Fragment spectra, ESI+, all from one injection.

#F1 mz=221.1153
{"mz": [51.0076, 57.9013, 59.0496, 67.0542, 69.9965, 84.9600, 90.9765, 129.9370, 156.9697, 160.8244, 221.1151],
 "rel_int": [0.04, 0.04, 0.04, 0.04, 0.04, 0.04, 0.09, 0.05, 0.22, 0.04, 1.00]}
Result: Low-mass fragments fit 67.0542 C5H7+, 59.0496 C3H7O+. Retention time: 3.5 min.

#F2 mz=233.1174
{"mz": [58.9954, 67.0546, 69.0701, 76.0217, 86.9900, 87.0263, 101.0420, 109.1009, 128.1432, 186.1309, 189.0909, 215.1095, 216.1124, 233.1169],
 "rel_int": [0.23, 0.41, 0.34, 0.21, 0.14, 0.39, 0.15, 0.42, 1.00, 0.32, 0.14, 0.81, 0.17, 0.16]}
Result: Ion formula probably C14H17O3+. Retention time: 3.9 min.

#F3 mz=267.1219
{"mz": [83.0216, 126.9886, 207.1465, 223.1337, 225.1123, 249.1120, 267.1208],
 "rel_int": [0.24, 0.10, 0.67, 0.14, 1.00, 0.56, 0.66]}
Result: Ion formula probably C14H19O5+. A better scan would help confirm this. Confidence 0.76. Retention time: 4.2 min.
Annotated peaks: 267.1208: C14H19O5+ precursor; 249.1120: C14H17O4+ loss of H2O; 225.1123: C12H17O4+ loss of C2H2O; 223.1337: C13H19O3+ loss of CO2

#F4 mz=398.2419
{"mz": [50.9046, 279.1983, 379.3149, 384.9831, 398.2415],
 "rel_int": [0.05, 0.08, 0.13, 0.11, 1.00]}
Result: Ion formula C21H33N3NaO3+; adduct and structure open. This ion alone may not settle the call. Retention time: 5.4 min.

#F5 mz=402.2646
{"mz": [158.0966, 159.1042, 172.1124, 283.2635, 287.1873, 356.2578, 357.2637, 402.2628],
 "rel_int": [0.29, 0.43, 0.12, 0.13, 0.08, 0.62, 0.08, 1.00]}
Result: C24H36NO4+; most likely C24H35NO4 as [M+H]+. No structure assigned. Confidence 0.85. Retention time: 6.6 min.
Annotated peaks: 402.2628: C24H36NO4+ precursor; 356.2578: C23H34NO2+ loss of CH2O2; 287.1873: C18H25NO2+•; 172.1124: C12H14N+; 159.1042: C11H13N+•; 158.0966: C11H12N+

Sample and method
Source: Homo sapiens
Acquired on: Q Exactive
Sample metadata: method: C18 positive mode Q Exactive; time: Visit1; sampling clock time: 11:15; clinical group: sleep deprivation; material: blood plasma; extract: methanol-water (4:1)
Data set: ONR Primary - Human-Plasma
Keywords: GNPS, metabolomics, sleep, humans
